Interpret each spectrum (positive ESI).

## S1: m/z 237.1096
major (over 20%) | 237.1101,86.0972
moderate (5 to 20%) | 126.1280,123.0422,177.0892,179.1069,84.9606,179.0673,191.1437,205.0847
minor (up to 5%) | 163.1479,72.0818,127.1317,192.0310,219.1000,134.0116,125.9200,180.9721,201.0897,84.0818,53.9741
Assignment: Losses from the precursor: H2O to 219.1000, CH4O to 205.0847, C2H4O2 to 177.0892.

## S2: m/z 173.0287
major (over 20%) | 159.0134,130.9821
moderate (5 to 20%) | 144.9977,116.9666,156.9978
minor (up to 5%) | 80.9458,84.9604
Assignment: Probably not a sample metabolite as such: magnesium adduct ion, MgC4H6N4ONa+. (p = 0.83).

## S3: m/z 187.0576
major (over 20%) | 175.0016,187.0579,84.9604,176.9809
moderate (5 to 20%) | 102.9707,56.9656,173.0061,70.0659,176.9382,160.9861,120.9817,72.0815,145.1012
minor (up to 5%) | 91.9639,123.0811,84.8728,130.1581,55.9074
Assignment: Unknown.

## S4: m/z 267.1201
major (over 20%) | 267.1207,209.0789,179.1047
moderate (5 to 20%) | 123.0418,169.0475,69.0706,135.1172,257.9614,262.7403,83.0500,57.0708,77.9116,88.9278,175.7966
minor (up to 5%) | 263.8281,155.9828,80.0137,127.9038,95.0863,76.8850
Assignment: Small ions: 135.1172 C10H15+, 95.0863 C7H11+, 83.0500 C5H7O+, 69.0706 C5H9+.

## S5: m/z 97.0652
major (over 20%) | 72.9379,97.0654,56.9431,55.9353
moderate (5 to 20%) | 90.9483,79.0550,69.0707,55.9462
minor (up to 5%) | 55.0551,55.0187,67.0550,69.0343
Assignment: Losses from the precursor: H2O to 79.0550, CO to 69.0707. Small ions: 79.0550 C6H7+.

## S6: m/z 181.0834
major (over 20%) | 123.0420 [C5H8NaO2+ (C3H6O lost)],181.0838 [C8H14NaO3+ precursor]
moderate (5 to 20%) | 84.9604,159.0135
minor (up to 5%) | 123.0808 [C8H11O+ (H3NaO2 lost)],149.0235,158.0170,121.1017,139.0754,135.0806,111.0808
Assignment: Best ion formula, uncertain: C8H14NaO3+. (p = 0.87).
Possible structures for C8H14O3 [M+Na]+ (probability): 0.27 1-hydroxypropyl 2-methylbut-2-enoate, CC=C(C)C(=O)OC(O)CC; 0.09 4-hydroxy-4-methylheptane-2,6-dione, CC(=O)CC(C)(O)CC(C)=O; 0.07 1-hydroxypropyl 3-methylbut-2-enoate, CCC(O)OC(=O)C=C(C)C; 0.06 6-hydroxy-6-methylheptane-2,4-dione, CC(=O)CC(=O)CC(C)(C)O; 0.51 other

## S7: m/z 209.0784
major (over 20%) | 209.0787 [C9H14NaO4+ precursor]
moderate (5 to 20%) | 191.0680 [C9H12NaO3+ (H2O lost)]
minor (up to 5%) | 84.9603,153.0912,149.0601 [C9H9O2+ (H5NaO2 lost)],151.0755 [C9H11O2+ (H3NaO2 lost)],57.0708 [C4H9+],167.1069,121.0627 [C6H10NaO+ (C3H4O3 lost)],93.1240,79.0551 [C6H7+],66.9687,91.9834,52.9788,56.0360
Assignment: Best ion formula, uncertain: C9H14NaO4+. The call may need more than this one scan. (p = 0.80).

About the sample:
Acquired on: Q Exactive
Preparation in this study: Commercial chemical standards in 96-well plate, positive-mode ESI, Q Exactive Orbitrap LC-MS/MS.
Study design: Chemical standards were run individually in a 96-well plate to build reference MS/MS spectra for a GNPS library (MSMS-Chooser workflow). Each well holds one commercial compound; there is no biological comparison.
Run details: method: positive ESI, Q Exactive Orbitrap; run type: standard; material: FUCOSE
Data set: MSMS-Chooser - GNPS00005
